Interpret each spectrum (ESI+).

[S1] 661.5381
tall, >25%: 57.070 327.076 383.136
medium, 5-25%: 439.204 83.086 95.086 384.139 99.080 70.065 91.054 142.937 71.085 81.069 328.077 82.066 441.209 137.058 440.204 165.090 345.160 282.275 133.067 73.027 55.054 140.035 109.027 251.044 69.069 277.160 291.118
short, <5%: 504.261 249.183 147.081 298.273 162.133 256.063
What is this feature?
Low-mass fragments fit 95.086 C7H11+, 91.054 C7H7+, 83.086 C6H11+, 82.066 C5H8N+, 71.085 C5H11+, 70.065 C4H8N+, 69.069 C5H9+, 57.070 C4H9+, 55.054 C4H7+. Retention time: 12.3 min.

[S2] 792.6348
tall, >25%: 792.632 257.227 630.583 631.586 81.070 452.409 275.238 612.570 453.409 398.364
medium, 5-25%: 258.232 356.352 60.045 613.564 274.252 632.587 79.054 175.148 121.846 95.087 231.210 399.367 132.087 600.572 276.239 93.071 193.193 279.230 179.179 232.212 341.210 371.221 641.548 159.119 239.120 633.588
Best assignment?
A weak lead: HexCer 41:4;O2, C47H85NO8, [M+H]+. Retention time: 12.2 min.
Peaks: 60.045: C2H6NO+; 79.054: C6H7+; 81.070: C6H9+; 175.148: C13H19+; 179.179: C13H23+; 231.210: C17H27+; 257.227: C19H29+; 274.252: C19H32N+; 275.238: C19H31O+; 279.230: C18H31O2+; 341.210: C22H29O3+; 356.352: C22H46NO2+; 371.221: C23H31O4+; 398.364: C24H48NO3+; 452.409: C28H54NO3+; 453.409: C32H53O+; 600.572: C40H74NO2+; 612.570: C41H74NO2+; 630.583: C41H76NO3+; 631.586: C38H79O6+; 641.548: C42H73O4+; 792.632: precursor

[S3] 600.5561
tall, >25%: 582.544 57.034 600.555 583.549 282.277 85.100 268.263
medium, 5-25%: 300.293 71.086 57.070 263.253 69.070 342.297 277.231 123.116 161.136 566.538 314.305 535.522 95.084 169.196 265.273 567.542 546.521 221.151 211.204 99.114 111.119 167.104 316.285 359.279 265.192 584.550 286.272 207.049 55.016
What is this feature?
Composition C36H74NO5+; not identified further. Retention time: 11.4 min.
Peaks: 57.034: C3H5O+; 57.070: C4H9+; 69.070: C5H9+; 71.086: C5H11+; 85.100: C6H13+; 123.116: C9H15+; 169.196: C12H25+; 211.204: C14H27O+; 268.263: C17H34NO+; 282.277: C18H36NO+; 314.305: C19H40NO2+; 316.285: C18H38NO3+; 359.279: C20H39O5+; 582.544: C36H72NO4+; 600.555: precursor

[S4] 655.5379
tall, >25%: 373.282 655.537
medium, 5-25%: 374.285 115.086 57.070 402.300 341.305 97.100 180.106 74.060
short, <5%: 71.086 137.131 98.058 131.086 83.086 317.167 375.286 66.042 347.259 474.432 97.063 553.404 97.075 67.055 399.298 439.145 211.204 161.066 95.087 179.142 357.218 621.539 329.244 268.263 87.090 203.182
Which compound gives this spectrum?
Low-mass fragments fit 115.086 C5H11N2O+, 97.100 C7H13+, 74.060 C3H8NO+, 57.070 C4H9+. Retention time: 12.3 min.

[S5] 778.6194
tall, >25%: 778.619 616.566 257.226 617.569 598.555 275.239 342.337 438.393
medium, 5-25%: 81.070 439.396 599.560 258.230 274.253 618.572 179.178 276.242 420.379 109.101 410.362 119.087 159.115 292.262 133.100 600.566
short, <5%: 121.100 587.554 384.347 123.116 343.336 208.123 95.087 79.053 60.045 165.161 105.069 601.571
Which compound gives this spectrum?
Tentative composition C46H84NO8+. Likely class: Sphingolipids. Retention time: 11.4 min.
Peaks: 60.045: C2H6NO+; 79.053: C6H7+; 81.070: C6H9+; 105.069: C8H9+; 109.101: C8H13+; 123.116: C9H15+; 179.178: C13H23+; 257.226: C19H29+; 274.253: C19H32N+; 292.262: C19H34NO+; 342.337: C21H44NO2+; 343.336: C25H43+; 384.347: C23H46NO3+; 410.362: C25H48NO3+; 438.393: C27H52NO3+; 439.396: C31H51O+; 587.554: C43H71+; 598.555: C40H72NO2+; 601.571: C44H73+; 616.566: C40H74NO3+; 778.619: precursor

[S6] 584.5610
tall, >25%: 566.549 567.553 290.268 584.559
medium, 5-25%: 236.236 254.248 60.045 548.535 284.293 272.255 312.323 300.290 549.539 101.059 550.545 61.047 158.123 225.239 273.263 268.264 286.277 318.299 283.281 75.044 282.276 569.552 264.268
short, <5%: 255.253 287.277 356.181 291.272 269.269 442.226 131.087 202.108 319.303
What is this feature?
A weak lead: Cer 36:0;O3, C36H73NO4, [M+H]+. This scan alone may not settle the call. Retention time: 12.3 min.
Peaks: 60.045: C2H6NO+; 75.044: C3H7O2+; 236.236: C16H30N+; 254.248: C16H32NO+; 264.268: C18H34N+; 268.264: C17H34NO+; 284.293: C18H38NO+; 290.268: C16H36NO3+; 300.290: C18H38NO2+; 318.299: C18H40NO3+; 566.549: C36H72NO3+; 584.559: precursor

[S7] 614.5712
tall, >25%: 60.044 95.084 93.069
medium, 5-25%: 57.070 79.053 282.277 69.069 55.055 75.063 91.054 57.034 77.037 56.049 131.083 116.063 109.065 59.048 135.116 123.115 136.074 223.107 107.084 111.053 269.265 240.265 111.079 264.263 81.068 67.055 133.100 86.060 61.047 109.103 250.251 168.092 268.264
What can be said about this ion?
Probably Cer 37:0;O4, C37H75NO5, as [M+H]+. This scan alone may not settle the call. Retention time: 12.1 min.
Peaks: 55.055: C4H7+; 56.049: C3H6N+; 57.034: C3H5O+; 57.070: C4H9+; 59.048: C3H7O+; 60.044: C2H6NO+; 67.055: C5H7+; 69.069: C5H9+; 79.053: C6H7+; 86.060: C4H8NO+; 91.054: C7H7+; 95.084: C7H11+; 109.065: C7H9O+; 135.116: C10H15+; 268.264: C17H34NO+

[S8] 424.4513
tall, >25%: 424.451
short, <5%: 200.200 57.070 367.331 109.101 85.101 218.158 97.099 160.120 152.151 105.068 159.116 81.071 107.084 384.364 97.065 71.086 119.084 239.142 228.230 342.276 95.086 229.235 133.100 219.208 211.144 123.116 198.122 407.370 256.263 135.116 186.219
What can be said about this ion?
Tentative composition C28H58NO+. Retention time: 11.6 min.

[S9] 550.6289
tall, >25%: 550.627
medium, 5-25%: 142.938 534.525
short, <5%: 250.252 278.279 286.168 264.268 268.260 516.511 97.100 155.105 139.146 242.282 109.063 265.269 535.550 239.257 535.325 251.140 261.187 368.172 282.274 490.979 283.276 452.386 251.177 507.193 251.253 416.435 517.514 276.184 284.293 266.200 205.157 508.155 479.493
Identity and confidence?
Tentative composition C38H80N+. Retention time: 12.1 min.

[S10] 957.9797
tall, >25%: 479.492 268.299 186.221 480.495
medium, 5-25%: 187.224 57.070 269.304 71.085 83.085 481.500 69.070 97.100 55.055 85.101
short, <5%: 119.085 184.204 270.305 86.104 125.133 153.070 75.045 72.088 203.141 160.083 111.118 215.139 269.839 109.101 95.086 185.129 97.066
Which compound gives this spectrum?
Ion C62H125N4O2+, likely [2M+H]+ of C31H62N2O; structure open. Another ion of the same compound would help confirm this. Retention time: 11.8 min.
Peaks: 55.055: C4H7+; 57.070: C4H9+; 69.070: C5H9+; 71.085: C5H11+; 83.085: C6H11+; 85.101: C6H13+; 119.085: C9H11+; 186.221: C12H28N+; 268.299: C18H38N+; 479.492: C31H63N2O+

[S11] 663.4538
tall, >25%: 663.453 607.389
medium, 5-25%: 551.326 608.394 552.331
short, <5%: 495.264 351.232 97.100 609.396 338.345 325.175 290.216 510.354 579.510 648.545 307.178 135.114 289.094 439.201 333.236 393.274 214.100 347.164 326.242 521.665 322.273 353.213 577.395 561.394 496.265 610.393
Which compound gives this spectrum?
Ion C42H64O4P+, likely [M+H]+ of C42H63O4P; structure open. This scan alone may not settle the call. Retention time: 12.2 min.
Peaks: 495.264: C30H40O4P+; 551.326: C34H48O4P+; 607.389: C38H56O4P+; 663.453: precursor
Candidates for C42H63O4P [M+H]+, with the chance of each: Tris(2,4-di-tert-butylphenyl)phosphate, CC(C)(C)c1ccc(OP(=O)(Oc2ccc(C(C)(C)C)cc2C(C)(C)C)Oc2ccc(C(C)(C)C)cc2C(C)(C)C)c(C(C)(C)C)c1 0.08; tris(3,5-ditert-butylphenyl) phosphate, CC(C)(C)c1cc(OP(=O)(Oc2cc(C(C)(C)C)cc(C(C)(C)C)c2)Oc2cc(C(C)(C)C)cc(C(C)(C)C)c2)cc(C(C)(C)C)c1 0.03; something else 0.89

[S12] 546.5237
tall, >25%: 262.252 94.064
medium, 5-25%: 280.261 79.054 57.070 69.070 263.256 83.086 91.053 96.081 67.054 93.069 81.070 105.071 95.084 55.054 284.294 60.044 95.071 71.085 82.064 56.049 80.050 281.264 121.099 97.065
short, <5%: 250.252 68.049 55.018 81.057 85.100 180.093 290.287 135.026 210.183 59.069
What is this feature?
A weak lead: Cer 36:2;O2, C36H69NO3, [M+H-H2O]+. Retention time: 12.1 min.
Peaks: 55.018: C3H3O+; 55.054: C4H7+; 56.049: C3H6N+; 57.070: C4H9+; 60.044: C2H6NO+; 67.054: C5H7+; 68.049: C4H6N+; 69.070: C5H9+; 71.085: C5H11+; 79.054: C6H7+; 80.050: C5H6N+; 81.070: C6H9+; 83.086: C6H11+; 85.100: C6H13+; 91.053: C7H7+; 96.081: C6H10N+; 97.065: C6H9O+; 250.252: C17H32N+; 262.252: C18H32N+; 284.294: C18H38NO+

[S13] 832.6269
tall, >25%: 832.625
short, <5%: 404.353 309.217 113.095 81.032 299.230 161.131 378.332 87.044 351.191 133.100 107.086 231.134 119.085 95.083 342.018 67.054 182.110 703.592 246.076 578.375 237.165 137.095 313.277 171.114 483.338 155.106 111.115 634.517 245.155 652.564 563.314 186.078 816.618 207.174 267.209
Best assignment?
A weak lead: HexCer 41:3;O3, C47H87NO9, [M+Na]+. This scan alone may not settle the call. Retention time: 12.3 min.
Peaks: 67.054: C5H7+; 81.032: C3H6NaO+; 87.044: C4H7O2+; 107.086: C8H11+; 119.085: C9H11+; 137.095: C7H14NaO+; 182.110: C14H14+•; 207.174: C14H23O+; 237.165: C18H21+; 245.155: C16H21O2+; 246.076: C13H12NO4+; 309.217: C20H30NaO+; 313.277: C22H35N+•; 404.353: C26H46NO2+; 652.564: C41H75NNaO3+; 832.625: precursor

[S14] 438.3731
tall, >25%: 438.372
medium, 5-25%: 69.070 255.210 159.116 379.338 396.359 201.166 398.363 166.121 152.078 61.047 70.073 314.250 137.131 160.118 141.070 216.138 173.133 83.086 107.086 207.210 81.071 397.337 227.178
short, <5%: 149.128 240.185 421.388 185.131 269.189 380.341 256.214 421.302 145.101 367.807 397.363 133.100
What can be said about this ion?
Ranked ion formulas (unconfirmed): C30H48NO+ (score 0.57, explains 47%). If right, neutral C30H47NO, [M+H]+. Assuming C30H48NO+: fragment formulas: 269.189 C19H25O+, 255.210 C19H27+, 216.138 C14H18NO+, 207.210 C15H27+, 173.133 C13H17+, 159.116 C12H15+, 145.101 C11H13+, 141.070 C11H9+, 107.086 C8H11+, 83.086 C6H11+, 81.071 C6H9+, 69.070 C5H9+. Retention time: 11.6 min.

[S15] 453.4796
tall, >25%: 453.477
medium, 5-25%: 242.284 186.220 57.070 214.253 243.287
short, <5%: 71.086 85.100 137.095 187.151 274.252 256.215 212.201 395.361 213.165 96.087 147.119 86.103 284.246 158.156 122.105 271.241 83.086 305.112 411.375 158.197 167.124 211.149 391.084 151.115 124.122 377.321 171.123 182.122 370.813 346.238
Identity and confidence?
Tentative composition C29H61N2O+. This scan alone may not settle the call. Retention time: 12.0 min.

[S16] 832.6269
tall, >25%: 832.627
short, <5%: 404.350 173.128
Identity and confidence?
Probably HexCer 41:3;O3, C47H87NO9, as [M+Na]+. This scan alone may not settle the call. Retention time: 12.1 min.

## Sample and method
Sample origin: Tunicata
MS platform: 6545 Q-TOF LC/MS
Preparation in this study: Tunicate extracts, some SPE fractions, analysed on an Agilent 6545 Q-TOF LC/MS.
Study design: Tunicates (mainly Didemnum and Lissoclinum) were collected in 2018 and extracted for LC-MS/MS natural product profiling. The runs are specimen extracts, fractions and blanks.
Sample: material: tunicate; method: Agilent 6545 Q-TOF LC/MS
Project: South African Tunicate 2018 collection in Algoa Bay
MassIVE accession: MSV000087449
